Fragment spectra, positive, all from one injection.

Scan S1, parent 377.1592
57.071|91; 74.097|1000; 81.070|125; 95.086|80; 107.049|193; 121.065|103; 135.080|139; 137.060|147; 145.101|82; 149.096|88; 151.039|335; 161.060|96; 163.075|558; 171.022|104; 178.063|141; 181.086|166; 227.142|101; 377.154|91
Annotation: Tentative composition C20H25O7+. Retention 3.8 min.
Peak assignments: 57.071 C4H9+; 81.070 C6H9+; 95.086 C7H11+; 107.049 C7H7O+; 121.065 C8H9O+; 135.080 C9H11O+; 137.060 C8H9O2+; 145.101 C11H13+; 149.096 C10H13O+; 151.039 C8H7O3+; 161.060 C10H9O2+; 163.075 C10H11O2+; 178.063 C10H10O3+•; 181.086 C10H13O3+ (C10H12O4 lost)
Candidates for C20H24O7 [M+H]+, with the chance of each: COc1cc(C(O)C(CO)Oc2ccc(C=CCO)cc2OC)ccc1O: 0.17; not listed: 0.83

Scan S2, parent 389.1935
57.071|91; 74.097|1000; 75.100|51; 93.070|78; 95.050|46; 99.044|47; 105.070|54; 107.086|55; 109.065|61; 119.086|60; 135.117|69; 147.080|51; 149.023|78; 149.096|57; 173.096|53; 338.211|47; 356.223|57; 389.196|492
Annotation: C20H30NaO6+; most likely C20H30O6 as [M+Na]+. No structure assigned. Some main peaks are unassigned, so the spectrum may be mixed. Retention 3.8 min.

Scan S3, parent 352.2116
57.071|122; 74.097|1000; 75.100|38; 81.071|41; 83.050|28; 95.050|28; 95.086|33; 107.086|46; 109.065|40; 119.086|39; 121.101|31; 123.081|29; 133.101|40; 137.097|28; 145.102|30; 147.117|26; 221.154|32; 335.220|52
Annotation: Tentative composition C19H30NO5+. Retention 3.8 min.
Peak assignments: 57.071 C4H9+; 74.097 C4H12N+; 81.071 C6H9+; 107.086 C8H11+; 109.065 C7H9O+

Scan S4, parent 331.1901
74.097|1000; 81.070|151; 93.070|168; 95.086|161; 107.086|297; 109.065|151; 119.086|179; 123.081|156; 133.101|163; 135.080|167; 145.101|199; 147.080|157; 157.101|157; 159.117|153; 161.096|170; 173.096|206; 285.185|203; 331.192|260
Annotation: The ion is C20H27O4+. Retention 3.8 min.
Peak assignments: 81.070 C6H9+; 93.070 C7H9+; 95.086 C7H11+; 107.086 C8H11+; 109.065 C7H9O+; 119.086 C9H11+; 123.081 C8H11O+; 133.101 C10H13+ (C10H14O4 lost); 135.080 C9H11O+ (C11H16O3 lost); 145.101 C11H13+ (C9H14O4 lost); 147.080 C10H11O+ (C10H16O3 lost); 157.101 C12H13+ (C8H14O4 lost); 159.117 C12H15+ (C8H12O4 lost); 161.096 C11H13O+ (C9H14O3 lost); 173.096 C12H13O+ (C8H14O3 lost); 285.185 C19H25O2+ (CH2O2 lost); 331.192 C20H27O4+ (precursor)

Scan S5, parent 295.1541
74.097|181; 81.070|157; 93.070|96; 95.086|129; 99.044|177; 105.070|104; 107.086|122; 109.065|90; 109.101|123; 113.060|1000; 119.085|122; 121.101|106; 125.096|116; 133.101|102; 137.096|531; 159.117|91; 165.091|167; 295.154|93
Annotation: C16H23O5+; most likely C16H22O5 as [M+H]+. No structure assigned. Retention 3.9 min.
Peak assignments: 81.070 C6H9+; 93.070 C7H9+; 95.086 C7H11+; 99.044 C5H7O2+ (C11H16O3 lost); 105.070 C8H9+ (C8H14O5 lost); 107.086 C8H11+ (C8H12O5 lost); 109.065 C7H9O+ (C9H14O4 lost); 109.101 C8H13+ (C8H10O5 lost); 113.060 C6H9O2+ (C10H14O3 lost); 119.085 C9H11+ (C7H12O5 lost); 121.101 C9H13+ (C7H10O5 lost); 125.096 C8H13O+ (C8H10O4 lost); 133.101 C10H13+ (C6H10O5 lost); 137.096 C9H13O+ (C7H10O4 lost); 159.117 C12H15+ (C4H8O5 lost); 165.091 C10H13O2+ (C6H10O3 lost); 295.154 C16H23O5+ (precursor)

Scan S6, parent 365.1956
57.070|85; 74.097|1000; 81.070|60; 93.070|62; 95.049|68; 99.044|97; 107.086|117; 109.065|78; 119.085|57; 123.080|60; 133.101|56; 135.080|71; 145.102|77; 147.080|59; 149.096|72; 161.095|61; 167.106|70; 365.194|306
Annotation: Tentative composition C20H29O6+. Some main peaks are unassigned, so the spectrum may be mixed. Retention 3.9 min.

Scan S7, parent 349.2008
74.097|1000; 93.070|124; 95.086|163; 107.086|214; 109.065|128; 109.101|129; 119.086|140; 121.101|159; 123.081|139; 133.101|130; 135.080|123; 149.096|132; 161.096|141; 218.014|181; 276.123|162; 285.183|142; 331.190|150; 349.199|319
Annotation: The ion is C20H29O5+. Retention 3.9 min.
Peak assignments: 93.070 C7H9+; 95.086 C7H11+; 107.086 C8H11+; 109.065 C7H9O+; 109.101 C8H13+; 119.086 C9H11+; 121.101 C9H13+; 123.081 C8H11O+; 133.101 C10H13+; 135.080 C9H11O+; 149.096 C10H13O+; 161.096 C11H13O+ (C9H16O4 lost); 349.199 C20H29O5+ (precursor)

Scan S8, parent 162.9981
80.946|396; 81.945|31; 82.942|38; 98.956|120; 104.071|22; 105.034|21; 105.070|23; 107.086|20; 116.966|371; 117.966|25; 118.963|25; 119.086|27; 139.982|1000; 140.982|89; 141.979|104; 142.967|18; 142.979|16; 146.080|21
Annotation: Likely inorganic or metal-containing ion. Retention 3.9 min.

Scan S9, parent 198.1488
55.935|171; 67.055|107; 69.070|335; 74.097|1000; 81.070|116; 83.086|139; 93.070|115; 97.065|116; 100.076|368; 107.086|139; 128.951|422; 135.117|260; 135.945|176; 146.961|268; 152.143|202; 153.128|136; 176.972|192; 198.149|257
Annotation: Tentative composition C11H20NO2+. Retention 3.9 min.
Peak assignments: 67.055 C5H7+ (C6H13NO2 lost); 69.070 C5H9+ (C6H11NO2 lost); 74.097 C4H12N+ (C7H8O2 lost); 81.070 C6H9+ (C5H11NO2 lost); 83.086 C6H11+ (C5H9NO2 lost); 93.070 C7H9+ (C4H11NO2 lost); 97.065 C6H9O+ (C5H11NO lost); 100.076 C5H10NO+ (C6H10O lost); 107.086 C8H11+ (C3H9NO2 lost); 135.117 C10H15+ (CH5NO2 lost); 152.143 C10H18N+ (CH2O2 lost); 153.128 C10H17O+ (CH3NO lost); 198.149 C11H20NO2+ (precursor)

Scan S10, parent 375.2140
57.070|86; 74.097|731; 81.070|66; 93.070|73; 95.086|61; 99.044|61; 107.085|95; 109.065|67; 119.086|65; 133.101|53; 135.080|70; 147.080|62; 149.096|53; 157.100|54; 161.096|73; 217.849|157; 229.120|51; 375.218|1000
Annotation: Low-mass fragments fit 119.086 C9H11+, 109.065 C7H9O+, 107.085 C8H11+, 99.044 C5H7O2+, 95.086 C7H11+, 93.070 C7H9+, 81.070 C6H9+, 74.097 C4H12N+, 57.070 C4H9+. Retention 3.9 min.

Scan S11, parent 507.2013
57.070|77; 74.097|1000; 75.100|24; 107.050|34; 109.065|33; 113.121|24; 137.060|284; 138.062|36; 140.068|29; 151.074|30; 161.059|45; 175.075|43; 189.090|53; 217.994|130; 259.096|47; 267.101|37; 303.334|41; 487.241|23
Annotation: Low-mass fragments fit 74.097 C4H12N+, 57.070 C4H9+. Retention 4.0 min.

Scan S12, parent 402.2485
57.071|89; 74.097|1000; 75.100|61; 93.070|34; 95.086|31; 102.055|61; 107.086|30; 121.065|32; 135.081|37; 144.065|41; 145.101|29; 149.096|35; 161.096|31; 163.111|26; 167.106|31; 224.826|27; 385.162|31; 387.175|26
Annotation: Tentative composition C20H36NO7+. Another ion of the same compound would help confirm this. Retention 4.0 min.
Peak assignments: 57.071 C4H9+; 74.097 C4H12N+; 102.055 C4H8NO2+; 144.065 C6H10NO3+

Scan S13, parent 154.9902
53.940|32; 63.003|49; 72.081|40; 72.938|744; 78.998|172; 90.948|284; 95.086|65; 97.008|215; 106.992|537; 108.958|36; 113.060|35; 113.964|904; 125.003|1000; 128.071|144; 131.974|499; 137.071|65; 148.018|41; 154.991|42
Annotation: Probably not a sample metabolite as such: iron adduct ion, FeC4H7N2O+. Retention 4.0 min.

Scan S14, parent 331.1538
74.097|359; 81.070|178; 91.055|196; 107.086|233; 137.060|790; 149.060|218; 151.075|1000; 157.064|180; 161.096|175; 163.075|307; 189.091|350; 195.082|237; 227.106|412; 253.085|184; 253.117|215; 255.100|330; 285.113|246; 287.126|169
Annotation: C19H23O5+; most likely C19H22O5 as [M+H]+. No structure assigned. Retention 4.0 min.
Peak assignments: 81.070 C6H9+; 91.055 C7H7+; 107.086 C8H11+; 137.060 C8H9O2+ (C11H14O3 lost); 149.060 C9H9O2+ (C10H14O3 lost); 151.075 C9H11O2+ (C10H12O3 lost); 157.064 C11H9O+ (C8H14O4 lost); 161.096 C11H13O+ (C8H10O4 lost); 163.075 C10H11O2+ (C9H12O3 lost); 189.091 C12H13O2+ (C7H10O3 lost); 195.082 C14H11O+ (C5H12O4 lost); 285.113 C17H17O4+ (C2H6O lost)

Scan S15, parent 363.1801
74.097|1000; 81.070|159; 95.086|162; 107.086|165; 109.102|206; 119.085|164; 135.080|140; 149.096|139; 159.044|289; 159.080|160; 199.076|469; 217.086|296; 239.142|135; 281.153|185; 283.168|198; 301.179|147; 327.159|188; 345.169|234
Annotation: C20H27O6+; most likely C20H26O6 as [M+H]+. No structure assigned. Retention 4.0 min.
Peak assignments: 81.070 C6H9+; 95.086 C7H11+; 107.086 C8H11+; 109.102 C8H13+; 119.085 C9H11+; 135.080 C9H11O+; 149.096 C10H13O+; 159.044 C10H7O2+; 199.076 C13H11O2+ (C7H16O4 lost); 217.086 C13H13O3+ (C7H14O3 lost); 327.159 C20H23O4+ (2 H2O lost)

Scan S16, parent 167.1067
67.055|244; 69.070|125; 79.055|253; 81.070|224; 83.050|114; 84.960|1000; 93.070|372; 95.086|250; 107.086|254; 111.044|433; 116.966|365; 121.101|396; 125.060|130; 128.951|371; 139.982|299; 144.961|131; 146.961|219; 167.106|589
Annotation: The ion is C10H15O2+. Retention 4.0 min.
Peak assignments: 67.055 C5H7+ (C5H8O2 lost); 69.070 C5H9+ (C5H6O2 lost); 79.055 C6H7+ (C4H8O2 lost); 81.070 C6H9+ (C4H6O2 lost); 83.050 C5H7O+ (C5H8O lost); 93.070 C7H9+ (C3H6O2 lost); 95.086 C7H11+ (C3H4O2 lost); 107.086 C8H11+ (C2H4O2 lost); 111.044 C6H7O2+ (C4H8 lost); 121.101 C9H13+ (CH2O2 lost); 125.060 C7H9O2+ (C3H6 lost); 167.106 C10H15O2+ (precursor)
Candidates for C10H14O2 [M+H]+, with the chance of each: Camphorquinone, CC12CCC(C(=O)C1=O)C2(C)C: 0.32; Nepetalactone, CC1=COC(=O)C2C(C)CCC12: 0.13; Wine lactone, CC1=CC2OC(=O)C(C)C2CC1: 0.10; 6-Oxocamphor, CC12C(=O)CC(CC1=O)C2(C)C: 0.05; not listed: 0.40

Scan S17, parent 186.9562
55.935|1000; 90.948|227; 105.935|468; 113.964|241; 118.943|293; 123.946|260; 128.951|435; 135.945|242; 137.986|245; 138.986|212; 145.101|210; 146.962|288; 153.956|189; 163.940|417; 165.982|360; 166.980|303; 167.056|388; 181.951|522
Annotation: Likely inorganic or metal-containing ion. Retention 4.1 min.

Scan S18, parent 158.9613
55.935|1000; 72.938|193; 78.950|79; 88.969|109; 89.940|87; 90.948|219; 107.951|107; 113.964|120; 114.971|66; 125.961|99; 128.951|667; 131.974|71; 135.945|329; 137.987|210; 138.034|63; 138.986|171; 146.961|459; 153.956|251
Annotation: Likely inorganic or metal-containing ion. Retention 4.1 min.

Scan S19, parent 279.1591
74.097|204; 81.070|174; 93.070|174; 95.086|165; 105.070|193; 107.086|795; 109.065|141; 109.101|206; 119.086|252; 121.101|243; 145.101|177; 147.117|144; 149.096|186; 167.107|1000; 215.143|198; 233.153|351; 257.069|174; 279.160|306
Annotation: C16H23O4+; most likely C16H22O4 as [M+H]+. No structure assigned. Retention 4.1 min.
Peak assignments: 81.070 C6H9+ (C10H14O4 lost); 93.070 C7H9+ (C9H14O4 lost); 95.086 C7H11+ (C9H12O4 lost); 105.070 C8H9+ (C8H14O4 lost); 107.086 C8H11+ (C8H12O4 lost); 109.065 C7H9O+ (C9H14O3 lost); 109.101 C8H13+ (C8H10O4 lost); 119.086 C9H11+ (C7H12O4 lost); 121.101 C9H13+ (C7H10O4 lost); 145.101 C11H13+ (C5H10O4 lost); 147.117 C11H15+ (C5H8O4 lost); 149.096 C10H13O+ (C6H10O3 lost); 167.107 C10H15O2+ (C6H8O2 lost); 215.143 C15H19O+ (CH2O2 + H2O lost); 279.160 C16H23O4+ (precursor)

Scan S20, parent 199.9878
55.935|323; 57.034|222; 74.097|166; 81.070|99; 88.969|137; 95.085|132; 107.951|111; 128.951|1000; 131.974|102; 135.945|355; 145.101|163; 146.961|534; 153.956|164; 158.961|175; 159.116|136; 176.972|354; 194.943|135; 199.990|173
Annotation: Likely inorganic or metal-containing ion. Retention 4.1 min.

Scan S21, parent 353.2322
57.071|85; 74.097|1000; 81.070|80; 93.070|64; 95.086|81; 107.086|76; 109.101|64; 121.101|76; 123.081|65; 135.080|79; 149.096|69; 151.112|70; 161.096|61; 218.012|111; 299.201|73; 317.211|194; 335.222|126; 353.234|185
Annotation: C20H33O5+; most likely C20H32O5 as [M+H]+. No structure assigned. Some main peaks are unassigned, so the spectrum may be mixed. Retention 4.1 min.

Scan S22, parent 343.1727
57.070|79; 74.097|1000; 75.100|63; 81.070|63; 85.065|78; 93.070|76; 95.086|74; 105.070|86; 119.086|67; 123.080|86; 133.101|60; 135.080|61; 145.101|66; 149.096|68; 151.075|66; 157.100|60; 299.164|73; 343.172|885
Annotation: Low-mass fragments fit 135.080 C9H11O+, 119.086 C9H11+, 105.070 C8H9+, 95.086 C7H11+, 93.070 C7H9+, 85.065 C5H9O+, 81.070 C6H9+, 74.097 C4H12N+, 57.070 C4H9+. Retention 4.1 min.

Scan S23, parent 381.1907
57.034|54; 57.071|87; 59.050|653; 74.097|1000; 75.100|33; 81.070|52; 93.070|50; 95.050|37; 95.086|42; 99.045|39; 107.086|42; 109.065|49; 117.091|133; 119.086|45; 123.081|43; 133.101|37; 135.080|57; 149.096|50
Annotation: C20H29O7+; most likely C20H28O7 as [M+H]+. No structure assigned. Some main peaks are unassigned, so the spectrum may be mixed. Retention 4.1 min.

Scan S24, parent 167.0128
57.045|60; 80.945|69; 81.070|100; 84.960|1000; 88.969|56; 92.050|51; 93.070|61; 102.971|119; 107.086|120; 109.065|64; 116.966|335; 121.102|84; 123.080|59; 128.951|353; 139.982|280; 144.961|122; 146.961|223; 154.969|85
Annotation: Likely inorganic or metal-containing ion. A better scan would help confirm this. Retention 4.2 min.

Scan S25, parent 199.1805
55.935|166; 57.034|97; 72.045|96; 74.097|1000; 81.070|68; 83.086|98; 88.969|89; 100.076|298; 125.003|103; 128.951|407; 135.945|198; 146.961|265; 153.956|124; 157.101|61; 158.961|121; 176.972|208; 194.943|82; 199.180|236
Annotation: C11H23N2O+; most likely C11H22N2O as [M+H]+. No structure assigned. Some main peaks are unassigned, so the spectrum may be mixed. Retention 4.2 min.

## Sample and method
Source given for the study: environmental samples
Mass spectrometer: Q Exactive HF
Preparation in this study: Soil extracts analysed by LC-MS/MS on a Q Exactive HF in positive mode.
Material: forest soil
Setting: forest
Method: positive mode LC-MS/MS, Q Exactive HF
Project: Tuebingen Forest Soil Meta-Metabolome
MassIVE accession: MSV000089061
